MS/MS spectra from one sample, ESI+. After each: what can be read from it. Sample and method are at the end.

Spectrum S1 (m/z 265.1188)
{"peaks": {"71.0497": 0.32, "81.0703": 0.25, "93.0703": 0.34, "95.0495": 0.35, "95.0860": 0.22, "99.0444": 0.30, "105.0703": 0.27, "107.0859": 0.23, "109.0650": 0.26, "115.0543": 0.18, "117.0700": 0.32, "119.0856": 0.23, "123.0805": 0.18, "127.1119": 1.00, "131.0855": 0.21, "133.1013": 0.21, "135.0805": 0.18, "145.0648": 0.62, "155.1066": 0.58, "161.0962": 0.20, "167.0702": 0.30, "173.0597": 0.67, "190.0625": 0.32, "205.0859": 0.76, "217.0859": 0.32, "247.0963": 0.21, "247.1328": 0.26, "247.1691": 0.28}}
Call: Ion formula probably C13H17N2O4+. This scan alone may not settle the call. Observed at 4.4 min.
Assigned peaks: 71.0497 C4H7O+ (C9H10N2O3 lost); 81.0703 C6H9+ (C7H8N2O4 lost); 93.0703 C7H9+ (C6H8N2O4 lost); 95.0495 C6H7O+ (C7H10N2O3 lost); 95.0860 C7H11+ (C6H6N2O4 lost); 99.0444 C5H7O2+ (C8H10N2O2 lost); 105.0703 C8H9+ (C5H8N2O4 lost); 107.0859 C8H11+ (C5H6N2O4 lost); 109.0650 C7H9O+ (C6H8N2O3 lost); 115.0543 C9H7+ (C4H10N2O4 lost); 117.0700 C9H9+ (C4H8N2O4 lost); 119.0856 C9H11+ (C4H6N2O4 lost); 131.0855 C10H11+ (C3H6N2O4 lost); 133.1013 C10H13+ (C3H4N2O4 lost); 135.0805 C9H11O+ (C4H6N2O3 lost); 145.0648 C10H9O+ (C3H8N2O3 lost); 155.1066 C9H15O2+ (C4H2N2O2 lost); 161.0962 C11H13O+ (C2H4N2O3 lost); 167.0702 C9H11O3+ (C4H6N2O lost); 173.0597 C11H9O2+ (C2H8N2O2 lost); 190.0625 C11H10O3+•; 205.0859 C12H13O3+ (CH4N2O lost)

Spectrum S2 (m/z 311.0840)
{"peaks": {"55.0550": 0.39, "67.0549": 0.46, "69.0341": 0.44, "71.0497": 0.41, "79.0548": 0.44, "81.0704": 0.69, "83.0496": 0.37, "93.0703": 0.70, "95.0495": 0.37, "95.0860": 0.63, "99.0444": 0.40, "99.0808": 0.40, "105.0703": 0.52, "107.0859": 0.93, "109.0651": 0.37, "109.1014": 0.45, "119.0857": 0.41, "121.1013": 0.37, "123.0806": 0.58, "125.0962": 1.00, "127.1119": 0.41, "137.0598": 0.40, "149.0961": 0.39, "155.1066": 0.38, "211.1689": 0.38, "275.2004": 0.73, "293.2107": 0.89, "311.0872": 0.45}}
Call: [M+H]+ of C12H14N4O4S; a weak lead is Sulfadimethoxine, COc1cc(NS(=O)(=O)c2ccc(N)cc2)nc(OC)n1 or something close to it. This scan alone may not settle the call. Observed at 4.4 min.
Structure candidates for C12H14N4O4S [M+H]+, most likely first: 0.17 Sulfadimethoxine, COc1cc(NS(=O)(=O)c2ccc(N)cc2)nc(OC)n1; 0.05 Sulfadoxine, COc1ncnc(NS(=O)(=O)c2ccc(N)cc2)c1OC; 0.78 none of these
Assigned peaks: 55.0550 C4H7+; 67.0549 C5H7+; 69.0341 C4H5O+; 71.0497 C4H7O+; 79.0548 C6H7+; 81.0704 C6H9+; 83.0496 C5H7O+; 93.0703 C7H9+; 95.0495 C6H7O+; 95.0860 C7H11+; 99.0444 C5H7O2+; 99.0808 C6H11O+; 105.0703 C8H9+; 107.0859 C8H11+; 109.0651 C7H9O+; 109.1014 C8H13+; 119.0857 C9H11+ (C3H4N4O4S lost); 125.0962 C8H13O+ (C4H2N4O3S lost); 137.0598 C8H9O2+ (C4H6N4O2S lost); 149.0961 C10H13O+ (C2H2N4O3S lost); 155.1066 C9H15O2+ (C3N4O2S lost)

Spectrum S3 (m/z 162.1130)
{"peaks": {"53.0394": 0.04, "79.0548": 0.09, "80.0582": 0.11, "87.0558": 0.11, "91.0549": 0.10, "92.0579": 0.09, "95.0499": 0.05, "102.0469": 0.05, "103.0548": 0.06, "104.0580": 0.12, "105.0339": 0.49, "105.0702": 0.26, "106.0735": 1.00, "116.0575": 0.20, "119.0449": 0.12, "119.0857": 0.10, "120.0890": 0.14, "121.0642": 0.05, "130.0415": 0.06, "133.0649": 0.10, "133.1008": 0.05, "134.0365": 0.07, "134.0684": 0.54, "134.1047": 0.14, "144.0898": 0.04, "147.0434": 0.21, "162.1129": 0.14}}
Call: Composition C7H16NO3+; not identified further. This scan alone may not settle the call. Much of the strong signal is not assigned to this ion. Observed at 4.4 min.

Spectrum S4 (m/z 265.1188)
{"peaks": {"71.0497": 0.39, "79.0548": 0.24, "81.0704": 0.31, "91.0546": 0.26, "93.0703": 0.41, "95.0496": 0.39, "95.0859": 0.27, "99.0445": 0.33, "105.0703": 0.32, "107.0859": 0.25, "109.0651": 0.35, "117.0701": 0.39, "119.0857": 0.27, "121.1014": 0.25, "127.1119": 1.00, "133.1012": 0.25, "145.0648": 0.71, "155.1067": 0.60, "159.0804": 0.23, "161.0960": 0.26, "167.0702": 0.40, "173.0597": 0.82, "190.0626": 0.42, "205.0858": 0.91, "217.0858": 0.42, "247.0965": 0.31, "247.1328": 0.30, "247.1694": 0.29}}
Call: Ion formula probably C13H17N2O4+. This scan alone may not settle the call. Observed at 4.4 min.
Assigned peaks: 71.0497 C4H7O+ (C9H10N2O3 lost); 79.0548 C6H7+ (C7H10N2O4 lost); 81.0704 C6H9+ (C7H8N2O4 lost); 91.0546 C7H7+ (C6H10N2O4 lost); 93.0703 C7H9+ (C6H8N2O4 lost); 95.0496 C6H7O+ (C7H10N2O3 lost); 95.0859 C7H11+ (C6H6N2O4 lost); 99.0445 C5H7O2+ (C8H10N2O2 lost); 105.0703 C8H9+ (C5H8N2O4 lost); 107.0859 C8H11+ (C5H6N2O4 lost); 109.0651 C7H9O+ (C6H8N2O3 lost); 117.0701 C9H9+ (C4H8N2O4 lost); 119.0857 C9H11+ (C4H6N2O4 lost); 133.1012 C10H13+ (C3H4N2O4 lost); 145.0648 C10H9O+ (C3H8N2O3 lost); 155.1067 C9H15O2+ (C4H2N2O2 lost); 159.0804 C11H11O+ (C2H6N2O3 lost); 161.0960 C11H13O+ (C2H4N2O3 lost); 167.0702 C9H11O3+ (C4H6N2O lost); 173.0597 C11H9O2+ (C2H8N2O2 lost); 190.0626 C11H10O3+•; 205.0858 C12H13O3+ (CH4N2O lost)

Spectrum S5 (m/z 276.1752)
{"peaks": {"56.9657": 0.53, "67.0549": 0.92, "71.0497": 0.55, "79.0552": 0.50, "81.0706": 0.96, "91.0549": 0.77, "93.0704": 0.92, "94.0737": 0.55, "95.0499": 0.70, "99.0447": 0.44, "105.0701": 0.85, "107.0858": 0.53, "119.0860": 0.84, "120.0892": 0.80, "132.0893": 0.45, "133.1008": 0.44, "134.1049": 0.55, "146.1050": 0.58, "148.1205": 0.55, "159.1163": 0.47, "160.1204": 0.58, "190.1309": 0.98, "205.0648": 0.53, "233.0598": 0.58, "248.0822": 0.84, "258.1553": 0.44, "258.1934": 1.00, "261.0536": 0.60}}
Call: Composition C20H22N+; not identified further. This scan alone may not settle the call. Observed at 4.4 min.

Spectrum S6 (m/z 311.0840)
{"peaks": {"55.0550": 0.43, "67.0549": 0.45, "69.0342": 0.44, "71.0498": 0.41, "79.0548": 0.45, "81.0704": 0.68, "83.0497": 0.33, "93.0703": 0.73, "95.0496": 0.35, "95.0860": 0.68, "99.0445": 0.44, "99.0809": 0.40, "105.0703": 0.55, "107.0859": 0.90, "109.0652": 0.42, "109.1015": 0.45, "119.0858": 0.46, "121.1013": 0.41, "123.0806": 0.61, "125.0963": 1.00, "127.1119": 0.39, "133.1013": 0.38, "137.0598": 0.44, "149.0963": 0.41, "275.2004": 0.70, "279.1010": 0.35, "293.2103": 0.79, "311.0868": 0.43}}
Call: [M+H]+ of C12H14N4O4S; a weak lead is Sulfadimethoxine, COc1cc(NS(=O)(=O)c2ccc(N)cc2)nc(OC)n1 or something close to it. This scan alone may not settle the call. Observed at 4.4 min.
Structure candidates for C12H14N4O4S [M+H]+, most likely first: 0.20 Sulfadimethoxine, COc1cc(NS(=O)(=O)c2ccc(N)cc2)nc(OC)n1; 0.06 Sulfadoxine, COc1ncnc(NS(=O)(=O)c2ccc(N)cc2)c1OC; 0.74 none of these
Assigned peaks: 55.0550 C4H7+; 67.0549 C5H7+; 69.0342 C4H5O+; 71.0498 C4H7O+; 79.0548 C6H7+; 81.0704 C6H9+; 83.0497 C5H7O+; 93.0703 C7H9+; 95.0496 C6H7O+; 95.0860 C7H11+; 99.0445 C5H7O2+; 99.0809 C6H11O+; 105.0703 C8H9+; 107.0859 C8H11+; 109.0652 C7H9O+; 109.1015 C8H13+; 119.0858 C9H11+ (C3H4N4O4S lost); 125.0963 C8H13O+ (C4H2N4O3S lost); 133.1013 C10H13+ (C2H2N4O4S lost); 137.0598 C8H9O2+ (C4H6N4O2S lost); 149.0963 C10H13O+ (C2H2N4O3S lost)

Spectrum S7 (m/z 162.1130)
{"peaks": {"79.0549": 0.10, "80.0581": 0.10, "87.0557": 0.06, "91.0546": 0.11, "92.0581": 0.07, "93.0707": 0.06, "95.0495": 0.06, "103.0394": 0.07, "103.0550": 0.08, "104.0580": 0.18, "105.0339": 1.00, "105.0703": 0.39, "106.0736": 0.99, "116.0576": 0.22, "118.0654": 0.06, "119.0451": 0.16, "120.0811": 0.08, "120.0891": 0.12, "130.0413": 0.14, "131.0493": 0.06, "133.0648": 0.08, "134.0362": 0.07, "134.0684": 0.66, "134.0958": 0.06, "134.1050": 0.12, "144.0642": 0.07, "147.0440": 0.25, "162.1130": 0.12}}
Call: Composition C7H16NO3+; not identified further. This scan alone may not settle the call. Much of the strong signal is not assigned to this ion. Observed at 4.4 min.

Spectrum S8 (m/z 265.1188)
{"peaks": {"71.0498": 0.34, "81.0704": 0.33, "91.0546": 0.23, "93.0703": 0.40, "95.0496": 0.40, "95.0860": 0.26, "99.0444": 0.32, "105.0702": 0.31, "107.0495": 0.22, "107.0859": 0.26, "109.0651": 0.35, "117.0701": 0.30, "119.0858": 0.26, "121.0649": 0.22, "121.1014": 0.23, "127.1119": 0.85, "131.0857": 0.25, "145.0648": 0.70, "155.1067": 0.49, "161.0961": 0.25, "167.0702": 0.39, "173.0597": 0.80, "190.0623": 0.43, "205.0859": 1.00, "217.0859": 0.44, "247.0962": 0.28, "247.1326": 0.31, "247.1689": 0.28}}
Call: Ion formula probably C13H17N2O4+. This scan alone may not settle the call. Observed at 4.4 min.
Assigned peaks: 71.0498 C4H7O+ (C9H10N2O3 lost); 81.0704 C6H9+ (C7H8N2O4 lost); 91.0546 C7H7+ (C6H10N2O4 lost); 93.0703 C7H9+ (C6H8N2O4 lost); 95.0496 C6H7O+ (C7H10N2O3 lost); 95.0860 C7H11+ (C6H6N2O4 lost); 99.0444 C5H7O2+ (C8H10N2O2 lost); 105.0702 C8H9+ (C5H8N2O4 lost); 107.0495 C7H7O+ (C6H10N2O3 lost); 107.0859 C8H11+ (C5H6N2O4 lost); 109.0651 C7H9O+ (C6H8N2O3 lost); 117.0701 C9H9+ (C4H8N2O4 lost); 119.0858 C9H11+ (C4H6N2O4 lost); 121.0649 C8H9O+ (C5H8N2O3 lost); 131.0857 C10H11+ (C3H6N2O4 lost); 145.0648 C10H9O+ (C3H8N2O3 lost); 155.1067 C9H15O2+ (C4H2N2O2 lost); 161.0961 C11H13O+ (C2H4N2O3 lost); 167.0702 C9H11O3+ (C4H6N2O lost); 173.0597 C11H9O2+ (C2H8N2O2 lost); 190.0623 C11H10O3+•; 205.0859 C12H13O3+ (CH4N2O lost)

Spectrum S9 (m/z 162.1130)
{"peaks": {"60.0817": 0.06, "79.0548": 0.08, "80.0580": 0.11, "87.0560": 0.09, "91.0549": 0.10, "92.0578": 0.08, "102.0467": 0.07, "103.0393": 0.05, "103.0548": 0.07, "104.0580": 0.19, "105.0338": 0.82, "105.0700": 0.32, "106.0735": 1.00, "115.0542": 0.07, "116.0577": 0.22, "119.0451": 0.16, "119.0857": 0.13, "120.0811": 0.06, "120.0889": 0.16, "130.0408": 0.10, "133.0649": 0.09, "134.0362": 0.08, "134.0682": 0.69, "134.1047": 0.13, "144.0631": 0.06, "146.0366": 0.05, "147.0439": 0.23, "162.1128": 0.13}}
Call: Composition C7H16NO3+; not identified further. This scan alone may not settle the call. Much of the strong signal is not assigned to this ion. Observed at 4.5 min.

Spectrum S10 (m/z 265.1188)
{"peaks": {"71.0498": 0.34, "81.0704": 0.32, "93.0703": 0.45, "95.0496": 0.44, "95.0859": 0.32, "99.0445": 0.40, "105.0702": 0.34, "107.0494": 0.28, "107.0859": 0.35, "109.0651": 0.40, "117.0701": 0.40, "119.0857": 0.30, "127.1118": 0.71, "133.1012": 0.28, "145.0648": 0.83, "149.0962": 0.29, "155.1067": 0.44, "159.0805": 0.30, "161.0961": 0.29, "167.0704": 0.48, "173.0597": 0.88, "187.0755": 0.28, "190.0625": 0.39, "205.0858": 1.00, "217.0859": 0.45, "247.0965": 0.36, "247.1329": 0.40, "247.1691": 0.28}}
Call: Ion formula probably C13H17N2O4+. This scan alone may not settle the call. Observed at 4.5 min.
Assigned peaks: 71.0498 C4H7O+ (C9H10N2O3 lost); 81.0704 C6H9+ (C7H8N2O4 lost); 93.0703 C7H9+ (C6H8N2O4 lost); 95.0496 C6H7O+ (C7H10N2O3 lost); 95.0859 C7H11+ (C6H6N2O4 lost); 99.0445 C5H7O2+ (C8H10N2O2 lost); 105.0702 C8H9+ (C5H8N2O4 lost); 107.0494 C7H7O+ (C6H10N2O3 lost); 107.0859 C8H11+ (C5H6N2O4 lost); 109.0651 C7H9O+ (C6H8N2O3 lost); 117.0701 C9H9+ (C4H8N2O4 lost); 119.0857 C9H11+ (C4H6N2O4 lost); 133.1012 C10H13+ (C3H4N2O4 lost); 145.0648 C10H9O+ (C3H8N2O3 lost); 149.0962 C10H13O+ (C3H4N2O3 lost); 155.1067 C9H15O2+ (C4H2N2O2 lost); 159.0805 C11H11O+ (C2H6N2O3 lost); 161.0961 C11H13O+ (C2H4N2O3 lost); 167.0704 C9H11O3+ (C4H6N2O lost); 173.0597 C11H9O2+ (C2H8N2O2 lost); 187.0755 C12H11O2+ (CH6N2O2 lost); 190.0625 C11H10O3+•; 205.0858 C12H13O3+ (CH4N2O lost)

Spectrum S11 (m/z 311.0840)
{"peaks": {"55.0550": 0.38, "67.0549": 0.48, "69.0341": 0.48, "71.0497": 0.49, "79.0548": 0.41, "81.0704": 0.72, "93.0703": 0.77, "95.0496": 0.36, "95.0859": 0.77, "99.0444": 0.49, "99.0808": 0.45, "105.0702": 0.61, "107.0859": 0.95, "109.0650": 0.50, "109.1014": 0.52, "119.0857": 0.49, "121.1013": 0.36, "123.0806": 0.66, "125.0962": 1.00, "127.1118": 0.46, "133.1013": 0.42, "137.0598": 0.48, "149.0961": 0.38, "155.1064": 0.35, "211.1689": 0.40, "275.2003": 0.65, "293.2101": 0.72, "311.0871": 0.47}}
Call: [M+H]+ of C12H14N4O4S; a weak lead is Sulfadimethoxine, COc1cc(NS(=O)(=O)c2ccc(N)cc2)nc(OC)n1 or something close to it. This scan alone may not settle the call. Observed at 4.5 min.
Structure candidates for C12H14N4O4S [M+H]+, most likely first: 0.24 Sulfadimethoxine, COc1cc(NS(=O)(=O)c2ccc(N)cc2)nc(OC)n1; 0.07 Sulfadoxine, COc1ncnc(NS(=O)(=O)c2ccc(N)cc2)c1OC; 0.03 sulphamoprine, COc1cc(OC)nc(NS(=O)(=O)c2ccc(N)cc2)n1; 0.66 none of these
Assigned peaks: 55.0550 C4H7+; 67.0549 C5H7+; 69.0341 C4H5O+; 71.0497 C4H7O+; 79.0548 C6H7+; 81.0704 C6H9+; 93.0703 C7H9+; 95.0496 C6H7O+; 95.0859 C7H11+; 99.0444 C5H7O2+; 99.0808 C6H11O+; 105.0702 C8H9+; 107.0859 C8H11+; 109.0650 C7H9O+; 109.1014 C8H13+; 119.0857 C9H11+ (C3H4N4O4S lost); 125.0962 C8H13O+ (C4H2N4O3S lost); 133.1013 C10H13+ (C2H2N4O4S lost); 137.0598 C8H9O2+ (C4H6N4O2S lost); 149.0961 C10H13O+ (C2H2N4O3S lost); 155.1064 C9H15O2+ (C3N4O2S lost)

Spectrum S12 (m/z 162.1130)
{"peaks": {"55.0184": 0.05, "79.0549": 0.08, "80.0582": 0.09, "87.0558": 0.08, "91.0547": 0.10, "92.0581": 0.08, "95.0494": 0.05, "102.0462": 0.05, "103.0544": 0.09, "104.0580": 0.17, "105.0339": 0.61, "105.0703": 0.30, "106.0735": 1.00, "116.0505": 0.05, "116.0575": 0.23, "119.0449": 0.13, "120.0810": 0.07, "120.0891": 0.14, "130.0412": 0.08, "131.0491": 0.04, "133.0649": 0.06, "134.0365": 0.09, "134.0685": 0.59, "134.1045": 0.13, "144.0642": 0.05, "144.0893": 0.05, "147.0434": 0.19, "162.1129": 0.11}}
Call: Composition C7H16NO3+; not identified further. This scan alone may not settle the call. Much of the strong signal is not assigned to this ion. Observed at 4.5 min.

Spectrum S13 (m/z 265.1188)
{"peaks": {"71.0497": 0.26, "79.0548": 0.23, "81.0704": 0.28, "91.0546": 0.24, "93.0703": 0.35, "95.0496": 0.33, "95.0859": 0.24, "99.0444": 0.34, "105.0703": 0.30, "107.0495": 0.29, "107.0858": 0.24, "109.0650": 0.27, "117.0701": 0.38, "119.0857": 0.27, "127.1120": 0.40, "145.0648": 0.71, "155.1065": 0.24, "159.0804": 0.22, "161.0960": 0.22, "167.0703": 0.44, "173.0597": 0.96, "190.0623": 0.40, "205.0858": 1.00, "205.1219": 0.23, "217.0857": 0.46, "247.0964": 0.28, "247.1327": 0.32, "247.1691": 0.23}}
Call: Ion formula probably C13H17N2O4+. Observed at 4.5 min.
Assigned peaks: 71.0497 C4H7O+ (C9H10N2O3 lost); 79.0548 C6H7+ (C7H10N2O4 lost); 81.0704 C6H9+ (C7H8N2O4 lost); 91.0546 C7H7+ (C6H10N2O4 lost); 93.0703 C7H9+ (C6H8N2O4 lost); 95.0496 C6H7O+ (C7H10N2O3 lost); 95.0859 C7H11+ (C6H6N2O4 lost); 99.0444 C5H7O2+ (C8H10N2O2 lost); 105.0703 C8H9+ (C5H8N2O4 lost); 107.0495 C7H7O+ (C6H10N2O3 lost); 107.0858 C8H11+ (C5H6N2O4 lost); 109.0650 C7H9O+ (C6H8N2O3 lost); 117.0701 C9H9+ (C4H8N2O4 lost); 119.0857 C9H11+ (C4H6N2O4 lost); 145.0648 C10H9O+ (C3H8N2O3 lost); 155.1065 C9H15O2+ (C4H2N2O2 lost); 159.0804 C11H11O+ (C2H6N2O3 lost); 161.0960 C11H13O+ (C2H4N2O3 lost); 167.0703 C9H11O3+ (C4H6N2O lost); 173.0597 C11H9O2+ (C2H8N2O2 lost); 190.0623 C11H10O3+•; 205.0858 C12H13O3+ (CH4N2O lost)

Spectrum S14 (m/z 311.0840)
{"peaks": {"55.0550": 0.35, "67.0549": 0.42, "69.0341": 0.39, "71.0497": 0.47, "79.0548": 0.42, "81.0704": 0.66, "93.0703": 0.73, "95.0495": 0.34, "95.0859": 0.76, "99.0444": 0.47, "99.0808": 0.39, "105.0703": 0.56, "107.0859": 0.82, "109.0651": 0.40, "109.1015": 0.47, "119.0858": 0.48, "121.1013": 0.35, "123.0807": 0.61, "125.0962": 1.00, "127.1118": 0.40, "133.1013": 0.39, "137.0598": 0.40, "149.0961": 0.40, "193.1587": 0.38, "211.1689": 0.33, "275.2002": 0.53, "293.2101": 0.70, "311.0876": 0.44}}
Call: [M+H]+ of C12H14N4O4S; a weak lead is Sulfadimethoxine, COc1cc(NS(=O)(=O)c2ccc(N)cc2)nc(OC)n1 or something close to it. This scan alone may not settle the call. Observed at 4.5 min.
Structure candidates for C12H14N4O4S [M+H]+, most likely first: 0.24 Sulfadimethoxine, COc1cc(NS(=O)(=O)c2ccc(N)cc2)nc(OC)n1; 0.07 Sulfadoxine, COc1ncnc(NS(=O)(=O)c2ccc(N)cc2)c1OC; 0.03 sulphamoprine, COc1cc(OC)nc(NS(=O)(=O)c2ccc(N)cc2)n1; 0.66 none of these
Assigned peaks: 55.0550 C4H7+; 67.0549 C5H7+; 69.0341 C4H5O+; 71.0497 C4H7O+; 79.0548 C6H7+; 81.0704 C6H9+; 93.0703 C7H9+; 95.0495 C6H7O+; 95.0859 C7H11+; 99.0444 C5H7O2+; 99.0808 C6H11O+; 105.0703 C8H9+; 107.0859 C8H11+; 109.0651 C7H9O+; 109.1015 C8H13+; 119.0858 C9H11+ (C3H4N4O4S lost); 125.0962 C8H13O+ (C4H2N4O3S lost); 133.1013 C10H13+ (C2H2N4O4S lost); 137.0598 C8H9O2+ (C4H6N4O2S lost); 149.0961 C10H13O+ (C2H2N4O3S lost)

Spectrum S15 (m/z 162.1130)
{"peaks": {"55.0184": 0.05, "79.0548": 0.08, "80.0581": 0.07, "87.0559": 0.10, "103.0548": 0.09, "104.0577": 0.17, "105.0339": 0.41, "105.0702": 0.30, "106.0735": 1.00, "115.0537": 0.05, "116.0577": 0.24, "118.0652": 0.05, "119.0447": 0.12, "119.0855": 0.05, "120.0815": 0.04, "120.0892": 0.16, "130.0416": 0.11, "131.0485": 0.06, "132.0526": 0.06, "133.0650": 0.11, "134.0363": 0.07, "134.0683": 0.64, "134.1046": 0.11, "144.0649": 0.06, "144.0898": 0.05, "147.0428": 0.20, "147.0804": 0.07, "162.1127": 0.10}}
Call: Composition C7H16NO3+; not identified further. This scan alone may not settle the call. Much of the strong signal is not assigned to this ion. Observed at 4.5 min.

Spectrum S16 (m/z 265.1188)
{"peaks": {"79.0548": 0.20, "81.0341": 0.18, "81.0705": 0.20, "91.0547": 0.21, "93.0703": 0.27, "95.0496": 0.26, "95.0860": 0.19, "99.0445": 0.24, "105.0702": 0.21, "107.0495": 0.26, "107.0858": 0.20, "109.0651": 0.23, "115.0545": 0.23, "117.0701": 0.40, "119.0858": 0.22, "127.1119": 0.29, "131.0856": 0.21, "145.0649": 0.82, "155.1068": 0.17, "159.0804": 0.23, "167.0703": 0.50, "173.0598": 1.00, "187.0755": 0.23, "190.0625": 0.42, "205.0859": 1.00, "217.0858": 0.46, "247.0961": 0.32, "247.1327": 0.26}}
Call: Ion formula probably C13H17N2O4+. This scan alone may not settle the call. Observed at 4.5 min.
Assigned peaks: 79.0548 C6H7+ (C7H10N2O4 lost); 81.0341 C5H5O+ (C8H12N2O3 lost); 81.0705 C6H9+ (C7H8N2O4 lost); 91.0547 C7H7+ (C6H10N2O4 lost); 93.0703 C7H9+ (C6H8N2O4 lost); 95.0496 C6H7O+ (C7H10N2O3 lost); 95.0860 C7H11+ (C6H6N2O4 lost); 99.0445 C5H7O2+ (C8H10N2O2 lost); 105.0702 C8H9+ (C5H8N2O4 lost); 107.0495 C7H7O+ (C6H10N2O3 lost); 107.0858 C8H11+ (C5H6N2O4 lost); 109.0651 C7H9O+ (C6H8N2O3 lost); 115.0545 C9H7+ (C4H10N2O4 lost); 117.0701 C9H9+ (C4H8N2O4 lost); 119.0858 C9H11+ (C4H6N2O4 lost); 131.0856 C10H11+ (C3H6N2O4 lost); 145.0649 C10H9O+ (C3H8N2O3 lost); 155.1068 C9H15O2+ (C4H2N2O2 lost); 159.0804 C11H11O+ (C2H6N2O3 lost); 167.0703 C9H11O3+ (C4H6N2O lost); 173.0598 C11H9O2+ (C2H8N2O2 lost); 187.0755 C12H11O2+ (CH6N2O2 lost); 190.0625 C11H10O3+•; 205.0859 C12H13O3+ (CH4N2O lost)

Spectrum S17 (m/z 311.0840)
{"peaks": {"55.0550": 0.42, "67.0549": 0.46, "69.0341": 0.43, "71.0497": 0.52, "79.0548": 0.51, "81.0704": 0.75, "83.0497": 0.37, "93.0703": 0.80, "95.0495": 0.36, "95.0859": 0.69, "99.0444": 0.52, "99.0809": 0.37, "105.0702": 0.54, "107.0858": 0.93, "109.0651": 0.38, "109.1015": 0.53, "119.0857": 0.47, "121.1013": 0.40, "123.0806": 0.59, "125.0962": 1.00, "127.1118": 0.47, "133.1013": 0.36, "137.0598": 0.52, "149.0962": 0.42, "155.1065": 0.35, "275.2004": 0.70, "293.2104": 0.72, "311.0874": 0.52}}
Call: Small ions: 119.0857 C9H11+, 109.1015 C8H13+, 107.0858 C8H11+, 105.0702 C8H9+, 95.0859 C7H11+, 93.0703 C7H9+, 81.0704 C6H9+, 79.0548 C6H7+, 71.0497 C4H7O+, 69.0341 C4H5O+, 67.0549 C5H7+, 55.0550 C4H7+. Ranked ion formulas (unconfirmed): C18H16O3P+, score 0.36; C19H16ClO2+, score 0.35. Observed at 4.5 min.

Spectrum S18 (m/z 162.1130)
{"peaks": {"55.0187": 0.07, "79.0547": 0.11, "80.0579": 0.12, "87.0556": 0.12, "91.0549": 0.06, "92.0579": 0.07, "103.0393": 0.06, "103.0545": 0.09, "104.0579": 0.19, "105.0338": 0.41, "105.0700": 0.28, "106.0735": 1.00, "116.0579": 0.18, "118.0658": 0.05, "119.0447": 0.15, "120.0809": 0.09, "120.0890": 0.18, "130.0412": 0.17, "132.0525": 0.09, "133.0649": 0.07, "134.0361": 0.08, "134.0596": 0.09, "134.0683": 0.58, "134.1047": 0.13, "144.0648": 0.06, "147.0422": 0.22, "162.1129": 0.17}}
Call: Composition C7H16NO3+; not identified further. This scan alone may not settle the call. Much of the strong signal is not assigned to this ion. Observed at 4.5 min.

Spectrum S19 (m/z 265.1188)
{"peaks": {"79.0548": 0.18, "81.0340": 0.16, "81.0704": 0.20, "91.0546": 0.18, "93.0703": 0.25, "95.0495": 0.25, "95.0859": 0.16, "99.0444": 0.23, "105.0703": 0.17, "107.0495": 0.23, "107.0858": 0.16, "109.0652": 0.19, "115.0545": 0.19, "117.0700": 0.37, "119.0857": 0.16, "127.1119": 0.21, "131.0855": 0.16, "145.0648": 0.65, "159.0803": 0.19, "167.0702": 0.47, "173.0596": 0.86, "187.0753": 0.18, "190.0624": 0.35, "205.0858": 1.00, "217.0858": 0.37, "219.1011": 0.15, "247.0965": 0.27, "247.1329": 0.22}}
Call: Ion formula probably C13H17N2O4+. This scan alone may not settle the call. Observed at 4.5 min.
Assigned peaks: 79.0548 C6H7+ (C7H10N2O4 lost); 81.0340 C5H5O+ (C8H12N2O3 lost); 81.0704 C6H9+ (C7H8N2O4 lost); 91.0546 C7H7+ (C6H10N2O4 lost); 93.0703 C7H9+ (C6H8N2O4 lost); 95.0495 C6H7O+ (C7H10N2O3 lost); 95.0859 C7H11+ (C6H6N2O4 lost); 99.0444 C5H7O2+ (C8H10N2O2 lost); 105.0703 C8H9+ (C5H8N2O4 lost); 107.0495 C7H7O+ (C6H10N2O3 lost); 107.0858 C8H11+ (C5H6N2O4 lost); 109.0652 C7H9O+ (C6H8N2O3 lost); 115.0545 C9H7+ (C4H10N2O4 lost); 117.0700 C9H9+ (C4H8N2O4 lost); 119.0857 C9H11+ (C4H6N2O4 lost); 131.0855 C10H11+ (C3H6N2O4 lost); 145.0648 C10H9O+ (C3H8N2O3 lost); 159.0803 C11H11O+ (C2H6N2O3 lost); 167.0702 C9H11O3+ (C4H6N2O lost); 173.0596 C11H9O2+ (C2H8N2O2 lost); 187.0753 C12H11O2+ (CH6N2O2 lost); 190.0624 C11H10O3+•; 205.0858 C12H13O3+ (CH4N2O lost)

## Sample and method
Source given for the study: chemicals
Mass spectrometer: Q Exactive Plus
Study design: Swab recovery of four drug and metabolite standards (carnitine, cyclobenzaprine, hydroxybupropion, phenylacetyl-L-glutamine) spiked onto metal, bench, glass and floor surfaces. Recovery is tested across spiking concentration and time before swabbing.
Setting: Bench surface
Dose: 1 uM
Material: carnitine
Time: 45 min
Data set: Swabbing Project Massive Documents data
Repository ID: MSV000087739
